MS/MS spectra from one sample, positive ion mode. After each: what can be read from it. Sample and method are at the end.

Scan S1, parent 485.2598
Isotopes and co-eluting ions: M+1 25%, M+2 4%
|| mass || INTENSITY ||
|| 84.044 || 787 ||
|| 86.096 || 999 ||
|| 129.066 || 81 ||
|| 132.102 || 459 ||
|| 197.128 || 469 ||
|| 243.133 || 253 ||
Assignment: Tentative composition C22H37N4O8+. Estimated probability 0.90. Elutes at 113 s. CE 50.
Assigned peaks: 243.133 C11H19N2O4+; 197.128 C10H17N2O2+; 132.102 C6H14NO2+; 129.066 C5H9N2O2+; 86.096 C5H12N+; 84.044 C4H6NO+
Candidates for C11H18N2O4 [2M+H]+, with the chance of each: Pyroglutamylleucine, CC(C)CC(NC(=O)C1CCC(=O)N1)C(=O)O 0.30; CC(C)CC1NC(=O)C(CCC(=O)O)NC1=O 0.09; PyroglutamylIsoleucine, CCC(C)C(NC(=O)C1CCC(=O)N1)C(=O)O 0.05; something else 0.56

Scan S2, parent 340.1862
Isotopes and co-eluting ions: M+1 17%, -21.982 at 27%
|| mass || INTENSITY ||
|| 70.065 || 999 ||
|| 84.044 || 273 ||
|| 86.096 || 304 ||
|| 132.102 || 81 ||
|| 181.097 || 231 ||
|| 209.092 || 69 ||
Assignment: Tentatively CCC(C)C(NC(=O)C1CCC(=O)N1)C(=O)N1CCCC1C(=O)O or a related isomer (C16H25N3O5, [M+H]+). Estimated probability 0.51. Elutes at 113 s. CE 50.
Assigned peaks: 209.092 C10H13N2O3+; 181.097 C9H13N2O2+; 132.102 C6H14NO2+; 86.096 C5H12N+; 84.044 C4H6NO+; 70.065 C4H8N+
Candidates for C16H25N3O5 [M+H]+, with the chance of each: CCC(C)C(NC(=O)C1CCC(=O)N1)C(=O)N1CCCC1C(=O)O 0.06; CC(C)CC(NC(=O)C1CCCN1C(=O)C1CCC(=O)N1)C(=O)O (in silico) 0.03; CCC(C)C(NC(=O)C1CCCN1C(=O)C1CCC(=O)N1)C(=O)O (in silico) 0.03; something else 0.88

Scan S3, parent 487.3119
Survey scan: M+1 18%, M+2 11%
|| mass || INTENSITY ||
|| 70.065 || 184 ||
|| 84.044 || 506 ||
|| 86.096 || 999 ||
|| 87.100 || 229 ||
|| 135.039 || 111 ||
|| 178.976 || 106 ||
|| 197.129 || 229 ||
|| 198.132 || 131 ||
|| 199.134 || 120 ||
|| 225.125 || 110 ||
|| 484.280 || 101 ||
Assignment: Tentative composition C23H43N4O7+. Estimated probability 0.69. Elutes at 113 s. CE 50.
Assigned peaks: 225.125 C14H15N3+•; 197.129 C10H17N2O2+; 135.039 C3H7N2O4+; 86.096 C5H12N+; 84.044 C4H6NO+; 70.065 C4H8N+

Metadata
Instrument: Thermo Orbitrap Exploris 240
Run type: pooled QC
Run details: material: Bacterial cells
Study: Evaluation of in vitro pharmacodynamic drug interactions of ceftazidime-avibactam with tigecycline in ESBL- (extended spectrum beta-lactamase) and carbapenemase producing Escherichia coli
